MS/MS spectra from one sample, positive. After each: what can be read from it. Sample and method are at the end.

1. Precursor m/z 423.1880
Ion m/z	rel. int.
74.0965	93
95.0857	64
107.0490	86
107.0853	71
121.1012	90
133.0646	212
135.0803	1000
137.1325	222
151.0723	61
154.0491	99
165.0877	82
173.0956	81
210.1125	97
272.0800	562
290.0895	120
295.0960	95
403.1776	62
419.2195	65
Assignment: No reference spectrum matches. No formula scored well. Small ions: 137.1325 C10H17+, 135.0803 C9H11O+, 121.1012 C9H13+, 107.0853 C8H11+, 107.0490 C7H7O+, 95.0857 C7H11+, 74.0965 C4H12N+. tR 6.8 min.

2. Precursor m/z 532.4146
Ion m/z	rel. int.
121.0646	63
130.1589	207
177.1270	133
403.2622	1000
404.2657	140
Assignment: Best ion formula, uncertain: C36H54NO2+. (p = 0.51). tR 6.9 min.
Peak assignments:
- 121.0646 = C8H9O+
- 130.1589 = C8H20N+
- 177.1270 = C12H17O+
- 403.2622 = C28H35O2+

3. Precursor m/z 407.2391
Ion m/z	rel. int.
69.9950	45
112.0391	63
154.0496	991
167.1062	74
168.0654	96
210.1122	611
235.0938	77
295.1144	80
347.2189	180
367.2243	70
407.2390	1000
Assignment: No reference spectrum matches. No formula scored well. Precursor loses C2H4O2 to 347.2189. Small ions: 168.0654 C8H10NO3+, 154.0496 C7H8NO3+, 112.0391 C5H6NO2+. tR 7.1 min.

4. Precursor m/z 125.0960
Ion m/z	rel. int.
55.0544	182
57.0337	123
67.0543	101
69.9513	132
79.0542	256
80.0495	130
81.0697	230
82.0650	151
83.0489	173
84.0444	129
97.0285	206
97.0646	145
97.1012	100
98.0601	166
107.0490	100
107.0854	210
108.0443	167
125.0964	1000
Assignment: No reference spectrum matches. No formula scored well. Precursor loses H2O to 107.0854, C2H4 to 97.0646, C3H6 to 83.0489, C2H6O to 79.0542. Small ions: 107.0854 C8H11+, 97.1012 C7H13+, 97.0646 C6H9O+, 83.0489 C5H7O+, 82.0650 C5H8N+, 81.0697 C6H9+, 80.0495 C5H6N+, 79.0542 C6H7+, 67.0543 C5H7+, 57.0337 C3H5O+, 55.0544 C4H7+. tR 7.3 min.

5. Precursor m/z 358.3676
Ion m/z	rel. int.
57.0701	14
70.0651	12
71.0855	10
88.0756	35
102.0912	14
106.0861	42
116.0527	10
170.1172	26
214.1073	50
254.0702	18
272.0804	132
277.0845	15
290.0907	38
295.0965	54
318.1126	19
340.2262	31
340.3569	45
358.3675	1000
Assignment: Best ion formula, uncertain: C22H48NO2+. This spectrum alone may not be enough to confirm it. tR 7.4 min.

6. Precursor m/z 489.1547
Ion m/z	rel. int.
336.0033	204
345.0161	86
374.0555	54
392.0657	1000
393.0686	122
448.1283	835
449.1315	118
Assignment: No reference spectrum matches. No formula scored well. tR 7.7 min.

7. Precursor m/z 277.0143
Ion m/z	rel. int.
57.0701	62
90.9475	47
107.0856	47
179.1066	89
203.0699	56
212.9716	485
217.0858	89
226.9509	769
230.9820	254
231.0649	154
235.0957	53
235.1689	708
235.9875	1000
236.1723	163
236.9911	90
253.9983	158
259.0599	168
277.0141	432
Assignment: Likely inorganic or metal-containing ion. A better scan would help confirm this. (p = 0.78). tR 7.7 min.

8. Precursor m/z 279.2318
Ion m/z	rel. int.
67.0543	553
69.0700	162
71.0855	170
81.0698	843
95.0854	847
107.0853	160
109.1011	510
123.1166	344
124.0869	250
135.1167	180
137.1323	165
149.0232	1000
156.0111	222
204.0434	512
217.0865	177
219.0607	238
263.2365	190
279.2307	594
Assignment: Ion formula C18H31O2+; adduct and structure open. (p = 1.00). tR 7.8 min.
Peak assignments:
- 67.0543 = C5H7+
- 69.0700 = C5H9+
- 71.0855 = C5H11+
- 81.0698 = C6H9+
- 95.0854 = C7H11+
- 107.0853 = C8H11+
- 109.1011 = C8H13+
- 123.1166 = C9H15+
- 135.1167 = C10H15+
- 137.1323 = C10H17+
- 279.2307 = C18H31O2+ precursor

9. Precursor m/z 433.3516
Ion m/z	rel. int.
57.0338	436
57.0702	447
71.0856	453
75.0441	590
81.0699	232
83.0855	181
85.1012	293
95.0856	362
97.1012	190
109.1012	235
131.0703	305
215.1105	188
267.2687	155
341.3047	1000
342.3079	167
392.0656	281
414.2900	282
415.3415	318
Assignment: [M+H]+ of C24H48O6; a weak lead is 3-(2,3-Dihydroxypropoxy)-2-hydroxypropyl stearate, CCCCCCCCCCCCCCCCCC(=O)OCC(O)COCC(O)CO or something close to it. (p = 0.57). tR 8.2 min.
Peak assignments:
- 57.0338 = C3H5O+
- 57.0702 = C4H9+
- 71.0856 = C5H11+
- 75.0441 = C3H7O2+
- 81.0699 = C6H9+
- 83.0855 = C6H11+
- 85.1012 = C6H13+
- 95.0856 = C7H11+
- 97.1012 = C7H13+
- 109.1012 = C8H13+
- 131.0703 = C6H11O3+
- 267.2687 = C18H35O+
- 341.3047 = C21H41O3+ (C3H8O3 lost)
- 415.3415 = C24H47O5+ (H2O lost)
Structure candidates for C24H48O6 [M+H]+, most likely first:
- 3-(2,3-Dihydroxypropoxy)-2-hydroxypropyl stearate, CCCCCCCCCCCCCCCCCC(=O)OCC(O)COCC(O)CO: 0.57
- [2-(2,3-dihydroxypropoxy)-3-hydroxypropyl] octadecanoate, CCCCCCCCCCCCCCCCCC(=O)OCC(CO)OCC(O)CO: 0.07
- CCCCCCCCCCCCCCCCCC(=O)OC(CO)COCC(O)CO: 0.06
- CC(C)CCCCCCCCCCCCCCC(=O)OCC(O)COCC(O)CO: 0.03
- something else: 0.27

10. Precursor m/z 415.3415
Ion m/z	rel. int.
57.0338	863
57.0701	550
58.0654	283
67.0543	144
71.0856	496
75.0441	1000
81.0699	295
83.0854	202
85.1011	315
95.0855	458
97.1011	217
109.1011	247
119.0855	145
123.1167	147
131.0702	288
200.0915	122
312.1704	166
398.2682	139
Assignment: Ion C24H47O5+, likely [M+H]+ of C24H46O5; structure open. Class: Glycerolipids. (p = 0.80). tR 8.2 min.
Peak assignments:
- 57.0338 = C3H5O+
- 57.0701 = C4H9+
- 67.0543 = C5H7+
- 71.0856 = C5H11+
- 75.0441 = C3H7O2+
- 81.0699 = C6H9+
- 83.0854 = C6H11+
- 85.1011 = C6H13+
- 95.0855 = C7H11+
- 97.1011 = C7H13+
- 109.1011 = C8H13+
- 119.0855 = C9H11+
- 123.1167 = C9H15+
- 131.0702 = C6H11O3+
Structure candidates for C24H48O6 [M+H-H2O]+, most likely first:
- 3-(2,3-Dihydroxypropoxy)-2-hydroxypropyl stearate, CCCCCCCCCCCCCCCCCC(=O)OCC(O)COCC(O)CO: 0.11
- [2-(2,3-dihydroxypropoxy)-3-hydroxypropyl] octadecanoate, CCCCCCCCCCCCCCCCCC(=O)OCC(CO)OCC(O)CO: 0.03
- something else: 0.86

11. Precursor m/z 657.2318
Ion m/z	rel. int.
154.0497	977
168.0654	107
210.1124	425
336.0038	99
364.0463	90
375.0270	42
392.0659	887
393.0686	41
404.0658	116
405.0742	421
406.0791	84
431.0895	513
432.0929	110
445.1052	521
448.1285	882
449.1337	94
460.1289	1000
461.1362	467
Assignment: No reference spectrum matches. No formula scored well. Small ions: 168.0654 C8H10NO3+, 154.0497 C7H8NO3+. tR 8.5 min.

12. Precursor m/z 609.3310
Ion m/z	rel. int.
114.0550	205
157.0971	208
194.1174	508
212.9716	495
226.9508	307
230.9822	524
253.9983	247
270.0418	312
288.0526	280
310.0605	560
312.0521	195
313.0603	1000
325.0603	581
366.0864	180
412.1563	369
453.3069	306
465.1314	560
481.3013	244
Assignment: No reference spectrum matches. No formula scored well. Small ions: 157.0971 C7H13N2O2+, 114.0550 C5H8NO2+. tR 8.6 min.

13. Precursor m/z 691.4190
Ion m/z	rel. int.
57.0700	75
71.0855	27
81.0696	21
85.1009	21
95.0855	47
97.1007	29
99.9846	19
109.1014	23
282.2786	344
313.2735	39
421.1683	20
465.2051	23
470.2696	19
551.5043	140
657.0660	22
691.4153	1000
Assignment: Ion formula C40H60NaO8+; adduct and structure open. This ion alone may not settle the call. tR 8.9 min.

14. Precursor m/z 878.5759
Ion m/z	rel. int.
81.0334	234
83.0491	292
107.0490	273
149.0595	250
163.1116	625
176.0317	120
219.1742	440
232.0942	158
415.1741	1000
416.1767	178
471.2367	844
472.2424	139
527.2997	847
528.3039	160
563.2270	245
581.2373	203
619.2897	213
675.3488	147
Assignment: Ion C52H80NO10+, likely [M+NH4]+ of C52H76O10; structure open. (p = 0.73). tR 9.0 min.
Peak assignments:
- 81.0334 = C5H5O+
- 83.0491 = C5H7O+
- 107.0490 = C7H7O+
- 149.0595 = C9H9O2+
- 163.1116 = C11H15O+
- 219.1742 = C15H23O+
- 415.1741 = C23H27O7+
- 471.2367 = C27H35O7+
- 527.2997 = C31H43O7+
- 581.2373 = C32H37O10+

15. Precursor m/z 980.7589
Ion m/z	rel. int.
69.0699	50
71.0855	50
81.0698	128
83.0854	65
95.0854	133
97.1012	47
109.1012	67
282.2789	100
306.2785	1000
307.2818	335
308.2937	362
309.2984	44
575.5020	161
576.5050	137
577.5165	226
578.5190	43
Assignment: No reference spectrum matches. No formula scored well. Small ions: 109.1012 C8H13+, 95.0854 C7H11+, 83.0854 C6H11+, 81.0698 C6H9+, 69.0699 C5H9+. tR 9.2 min.

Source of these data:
Acquired on: Q Exactive
Study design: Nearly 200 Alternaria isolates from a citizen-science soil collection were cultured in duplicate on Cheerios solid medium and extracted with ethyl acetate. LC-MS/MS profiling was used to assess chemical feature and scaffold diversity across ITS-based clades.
Extract: ethyl acetate
Run type: standard
Method: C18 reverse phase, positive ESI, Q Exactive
Dataset: Chemical and Genetic Fungal Diversity
Tags: LCMS, ALTERNARIA
